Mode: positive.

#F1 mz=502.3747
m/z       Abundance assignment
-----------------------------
89.060    15
121.064   9
133.085   29
165.091   16        C10H13O2+
177.116   7
209.118   9         C12H17O3+
247.206   23        C17H27O+
291.231   19
335.258   7
359.206   31        C18H31O7+
360.208   9
485.348   100       C27H49O7+ loss of NH3
486.350   32
502.378   39        precursor
Assignment: Ion C27H52NO7+, likely [M+NH4]+ of C27H48O7; structure open. Likely class: Benzene and substituted derivatives. RT = 6.4 min.
Candidates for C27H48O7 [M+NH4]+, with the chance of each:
- CCCCCCC(C)(C)c1ccc(OCCOCCOCCOCCOCCOCCO)cc1 (13%)
- CCCCCCCCCc1ccc(OCCOCCOCCOCCOCCOCCO)cc1 (12%)
- none of these (75%)

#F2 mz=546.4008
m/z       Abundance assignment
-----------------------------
89.060    17
133.086   23
165.091   10        C10H13O2+
177.112   13
231.211   23        C17H27+
247.206   22        C17H27O+
291.232   24        C19H31O2+
351.252   12
403.233   13        C20H35O8+
411.276   15
471.295   26
529.374   75        C29H53O8+ loss of NH3
530.378   24
546.400   100       precursor
Assignment: Ion C29H56NO8+, likely [M+NH4]+ of C29H52O8; structure open. Likely class: Phenol ethers. RT = 6.4 min.
Candidates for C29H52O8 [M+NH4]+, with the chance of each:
- CCCCCCCCCc1ccc(OCCOCCOCCOCCOCCOCCOCCO)cc1 (38%)
- CCCCCCCCCc1ccccc1OCCOCCOCCOCCOCCOCCOCCO (5%)
- none of these (57%)

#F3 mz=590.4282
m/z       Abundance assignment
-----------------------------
87.044    7         C4H7O2+
89.060    46
121.064   24        C8H9O+
133.086   46
165.091   15        C10H13O2+
177.112   14
247.210   20
291.233   30
292.233   8
335.259   7
573.399   49        C31H57O9+ loss of NH3
574.408   23
587.365   7
590.425   100
Assignment: [M+NH4]+ of C31H56O9; a weak lead is CCCCCCCCCc1ccc(OCCOCCOCCOCCOCCOCCOCCOCCO)cc1 or something close to it. RT = 6.4 min.
Candidates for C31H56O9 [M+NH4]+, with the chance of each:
- CCCCCCC(C)(C)c1ccc(OCCOCCOCCOCCOCCOCCOCCOCCO)cc1 (19%)
- CCCCCCCCCc1ccc(OCCOCCOCCOCCOCCOCCOCCOCCO)cc1 (18%)
- none of these (63%)

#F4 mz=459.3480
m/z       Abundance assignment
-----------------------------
89.060    5
133.086   6
165.091   100       C10H13O2+
166.095   15
315.180   22
316.184   6
441.325   29
442.327   9
459.352   5         precursor
Assignment: Ion C29H47O4+, likely [M+H]+ of C29H46O4; structure open. RT = 6.4 min

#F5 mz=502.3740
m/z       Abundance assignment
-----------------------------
89.060    21
121.064   23        C8H9O+
133.086   19
165.092   20        C10H13O2+
177.111   8
221.140   7
247.207   22        C17H27O+
248.208   7
291.233   18
359.206   44        C18H31O7+
485.348   100       C27H49O7+ loss of NH3
486.353   31
499.339   10
502.375   54        precursor
Assignment: Ion C27H52NO7+, likely [M+NH4]+ of C27H48O7; structure open. RT = 6.4 min.
Candidates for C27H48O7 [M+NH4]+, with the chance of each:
- CCCCCCC(C)(C)c1ccc(OCCOCCOCCOCCOCCOCCO)cc1 (50%)
- none of these (50%)

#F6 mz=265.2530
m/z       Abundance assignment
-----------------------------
81.070    9         C6H9+
95.086    14        C7H11+
97.065    4         C6H9O+
97.102    8         C7H13+
121.102   11        C9H13+
123.117   6         C9H15+
135.117   6         C10H15+
149.133   9         C11H17+
151.147   5
163.148   8         C12H19+
177.163   7         C13H21+ loss of C5H12O
247.244   28
248.244   7
265.253   100       precursor
Assignment: The ion is C18H33O+. Likely class: Fatty Acyls. RT = 6.4 min

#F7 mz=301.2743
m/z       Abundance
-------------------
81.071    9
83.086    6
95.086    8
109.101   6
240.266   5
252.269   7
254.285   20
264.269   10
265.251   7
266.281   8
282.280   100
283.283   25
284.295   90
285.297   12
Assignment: Tentative composition C18H37O3+. Some main peaks are unassigned, so the spectrum may be mixed. RT = 6.4 min

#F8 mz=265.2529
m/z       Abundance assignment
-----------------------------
81.071    14
83.087    17
93.069    6         C7H9+
95.086    14        C7H11+
109.101   5         C8H13+
111.118   10        C8H15+
121.102   9         C9H13+
123.116   6         C9H15+
135.116   12        C10H15+
149.132   10        C11H17+
163.150   6
247.242   41        C18H31+ loss of H2O
248.242   11
265.253   100       precursor
Assignment: The ion is C18H33O+. Likely class: Fatty Acyls. This scan alone may not settle the call. RT = 6.4 min

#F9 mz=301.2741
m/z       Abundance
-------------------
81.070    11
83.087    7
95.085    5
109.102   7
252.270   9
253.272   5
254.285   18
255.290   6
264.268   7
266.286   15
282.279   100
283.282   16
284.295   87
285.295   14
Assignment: Tentative composition C18H37O3+. Some main peaks are unassigned, so the spectrum may be mixed. RT = 6.5 min

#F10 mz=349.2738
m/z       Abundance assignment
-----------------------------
123.081   9         C8H11O+
133.101   2         C10H13+
151.113   2         C10H15O+
179.144   46        C12H19O+
180.147   7
193.160   4
293.210   7
294.221   3
331.266   3
349.273   100       precursor
Assignment: Ion C22H37O3+, likely [M+H]+ of C22H36O3; structure open. This scan alone may not settle the call. RT = 6.5 min.
Candidates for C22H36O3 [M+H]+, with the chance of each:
- 12,15-Epoxy-13,14-dimethyleicosa-10,12,14-trienoic acid, CCCCCc1oc(C=CCCCCCCCCC(=O)O)c(C)c1C (13%)
- CCCC=Cc1oc(CCCCCCCCCCC(=O)O)c(C)c1C (13%)
- 13-(5-pentylfuran-2-yl)tridec-8-enoic acid, CCCCCc1ccc(CCCCC=CCCCCCCC(=O)O)o1 (4%)
- none of these (70%)

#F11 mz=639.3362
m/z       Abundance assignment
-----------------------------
133.087   8         C6H13O3+
149.132   4         C11H17+
215.181   4         C16H23+
227.203   4
257.227   7         C19H29+
258.230   5
399.254   5
459.267   7
519.295   21
559.336   5
579.317   19
580.312   9
637.357   23
639.336   100       precursor
Assignment: Tentative composition C31H52NaO12+. This scan alone may not settle the call. RT = 6.5 min

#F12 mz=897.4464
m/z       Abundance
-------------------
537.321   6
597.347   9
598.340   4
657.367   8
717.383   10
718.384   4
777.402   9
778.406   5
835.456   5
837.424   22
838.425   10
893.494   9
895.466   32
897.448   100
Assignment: Tentative composition C43H70NaO18+. This scan alone may not settle the call. RT = 6.5 min

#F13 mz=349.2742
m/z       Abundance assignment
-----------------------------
93.069    2         C7H9+
119.085   2
123.081   16        C8H11O+
135.083   3
151.116   2
160.119   2
179.143   13        C12H19O+
233.194   3
249.186   2
289.250   2
293.212   21        C18H29O3+ loss of C4H8
294.210   5
331.263   5         C22H35O2+ loss of H2O
349.272   100       precursor
Assignment: Ion C22H37O3+, likely [M+H]+ of C22H36O3; structure open. RT = 6.5 min.
Candidates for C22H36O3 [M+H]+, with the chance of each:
- CCCC=Cc1oc(CCCCCCCCCCC(=O)O)c(C)c1C (41%)
- none of these (59%)

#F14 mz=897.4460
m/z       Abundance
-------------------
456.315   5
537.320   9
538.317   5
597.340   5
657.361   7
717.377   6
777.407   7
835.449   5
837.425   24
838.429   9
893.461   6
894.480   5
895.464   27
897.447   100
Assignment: Tentative composition C43H70NaO18+. This scan alone may not settle the call. RT = 6.5 min

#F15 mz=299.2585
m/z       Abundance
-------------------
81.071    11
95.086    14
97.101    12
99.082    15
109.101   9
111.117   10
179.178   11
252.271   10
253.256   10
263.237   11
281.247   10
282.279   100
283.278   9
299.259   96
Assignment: The ion is C18H35O3+. This scan alone may not settle the call. RT = 6.5 min

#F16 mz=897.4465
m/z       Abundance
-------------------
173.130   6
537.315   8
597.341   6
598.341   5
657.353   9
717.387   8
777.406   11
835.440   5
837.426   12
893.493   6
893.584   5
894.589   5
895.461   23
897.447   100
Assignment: Tentative composition C43H70NaO18+. This scan alone may not settle the call. RT = 6.5 min

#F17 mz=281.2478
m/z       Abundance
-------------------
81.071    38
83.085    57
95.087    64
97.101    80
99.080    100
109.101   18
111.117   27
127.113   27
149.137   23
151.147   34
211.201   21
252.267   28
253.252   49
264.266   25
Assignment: The ion is C18H33O2+. RT = 6.5 min

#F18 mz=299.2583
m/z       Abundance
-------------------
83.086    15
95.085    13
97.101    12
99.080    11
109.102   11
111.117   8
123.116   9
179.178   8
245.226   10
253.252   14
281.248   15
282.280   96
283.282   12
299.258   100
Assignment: The ion is C18H35O3+. This scan alone may not settle the call. RT = 6.5 min

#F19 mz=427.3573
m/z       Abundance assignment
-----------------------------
95.085    4         C7H11+
109.100   5
149.098   5
165.091   100       C10H13O2+
166.095   10
205.119   12
324.327   34
325.331   8
427.358   16        precursor
Assignment: Tentative composition C29H47O2+. This scan alone may not settle the call. RT = 6.5 min

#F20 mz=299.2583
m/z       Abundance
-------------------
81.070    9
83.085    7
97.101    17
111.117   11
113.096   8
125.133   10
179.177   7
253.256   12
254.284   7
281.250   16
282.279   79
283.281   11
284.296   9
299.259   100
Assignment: The ion is C18H35O3+. This scan alone may not settle the call. RT = 6.5 min

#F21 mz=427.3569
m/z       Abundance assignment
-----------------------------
165.091   100       C10H13O2+
166.093   9
205.122   9         C13H17O2+
324.324   33
325.329   7
427.358   14
Assignment: The ion is C29H47O2+. Likely class: Prenol lipids. This scan alone may not settle the call. RT = 6.5 min.
Candidates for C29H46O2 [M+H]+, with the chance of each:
- CC(C)=CCCC(C)=CCCC(C)CCCC1(C)CCc2c(C)c(O)c(C)c(C)c2O1 (42%)
- CC(C)=CCCC(C)=CCCC(C)=CCCC(C)CCc1c(C)c(O)c(C)c(C)c1O (6%)
- none of these (52%)

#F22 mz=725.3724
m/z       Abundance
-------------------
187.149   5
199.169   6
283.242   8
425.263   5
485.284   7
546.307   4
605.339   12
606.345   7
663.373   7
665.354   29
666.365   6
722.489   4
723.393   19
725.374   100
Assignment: Tentative composition C35H58NaO14+. This scan alone may not settle the call. RT = 6.5 min

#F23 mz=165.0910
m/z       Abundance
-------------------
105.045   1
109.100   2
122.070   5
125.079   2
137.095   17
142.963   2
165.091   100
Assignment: Tentative composition C10H13O2+. Possibly formed in the source. RT = 6.6 min

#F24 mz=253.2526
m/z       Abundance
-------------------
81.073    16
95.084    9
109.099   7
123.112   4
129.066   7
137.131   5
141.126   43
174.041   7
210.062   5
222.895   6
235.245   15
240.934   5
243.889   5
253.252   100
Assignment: The ion is C17H33O+. This scan alone may not settle the call. RT = 6.6 min

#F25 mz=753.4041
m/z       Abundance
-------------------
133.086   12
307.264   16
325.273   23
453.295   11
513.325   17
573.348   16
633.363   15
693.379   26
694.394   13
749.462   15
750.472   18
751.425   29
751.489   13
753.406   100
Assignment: Small ions: 133.086 C6H13O3+. Often a marker: 133.086 (polyethylene glycol unit); isomers are possible. RT = 6.6 min

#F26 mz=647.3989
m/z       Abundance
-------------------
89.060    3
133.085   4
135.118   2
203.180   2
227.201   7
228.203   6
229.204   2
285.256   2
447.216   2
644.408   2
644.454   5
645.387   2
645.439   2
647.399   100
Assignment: Small ions: 89.060 C4H9O2+. Often a marker: 89.060 (polyethylene glycol unit); isomers are possible. RT = 6.6 min

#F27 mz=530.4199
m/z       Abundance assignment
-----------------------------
154.123   100       C9H16NO+
155.124   8
231.210   5
512.412   16        C33H54NO3+ loss of H2O
513.413   4
530.420   68        precursor
Assignment: Likely CC(CCC(=O)NCC1(CC(=O)O)CCCCC1)C1CCC2C3CCC4CC(O)CCC4(C)C3CCC12C (C33H55NO4, [M+H]+). Likely class: Steroids and steroid derivatives. RT = 6.6 min.
Candidates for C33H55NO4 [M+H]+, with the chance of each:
- CC(CCC(=O)NCC1(CC(=O)O)CCCCC1)C1CCC2C3CCC4CC(O)CCC4(C)C3CCC12C (71%)
- none of these (29%)

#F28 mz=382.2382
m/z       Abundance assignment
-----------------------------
84.081    5         C5H10N+
97.100    2
98.060    5         C5H8NO+
107.051   2
131.048   4         C9H7O+
135.044   23        C8H7O2+
135.083   2
149.060   2         C9H9O2+
150.095   2
152.108   2         C9H14NO+
161.063   2
166.124   2
380.341   2
382.238   100       precursor
Assignment: Ion C24H32NO3+, likely [M+H]+ of C24H31NO3; structure open. RT = 6.7 min.
Candidates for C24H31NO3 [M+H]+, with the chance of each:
- CC1(C)CC(CCNCc2ccc3c(c2)OCO3)(Cc2ccccc2)CCO1 (15%)
- O=C(C=CC=CCCCC=CCc1ccc2c(c1)OCO2)NC1CCCCC1 (7%)
- CC(C)C1CC(CCNCc2ccc3c(c2)OCO3)(c2ccccc2)CCO1 (4%)
- none of these (74%)

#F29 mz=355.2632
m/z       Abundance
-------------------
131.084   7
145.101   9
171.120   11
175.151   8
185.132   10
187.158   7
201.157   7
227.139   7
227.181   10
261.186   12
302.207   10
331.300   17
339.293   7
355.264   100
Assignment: Tentative composition C24H35O2+. RT = 6.7 min

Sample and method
Species: Homo sapiens
MS platform: maXis impact HD
Sample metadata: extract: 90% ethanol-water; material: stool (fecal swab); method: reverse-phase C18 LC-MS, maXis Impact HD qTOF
Data set: American Gut Phase 1 - Metabolomics
Keywords: human, stool, fecal, metabolome
